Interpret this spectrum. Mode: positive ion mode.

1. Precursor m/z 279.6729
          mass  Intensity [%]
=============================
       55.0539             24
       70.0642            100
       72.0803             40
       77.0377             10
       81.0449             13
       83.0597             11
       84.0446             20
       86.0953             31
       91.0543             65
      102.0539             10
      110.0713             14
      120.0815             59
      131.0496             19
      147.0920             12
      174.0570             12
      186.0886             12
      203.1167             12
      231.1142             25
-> By mass alone: 72.0803 C4H10N+, 55.0539 C4H7+. No confident formula. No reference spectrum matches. RT = 9.2 min

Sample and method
Organism: Pseudomonas aeruginosa
Mass spectrometer: timsTOF Pro
Medium: LB medium
Strain: isolate ESP088
Extract: methanol
Time: grown to OD600 about 2
Material: bacterial cell pellet
Method: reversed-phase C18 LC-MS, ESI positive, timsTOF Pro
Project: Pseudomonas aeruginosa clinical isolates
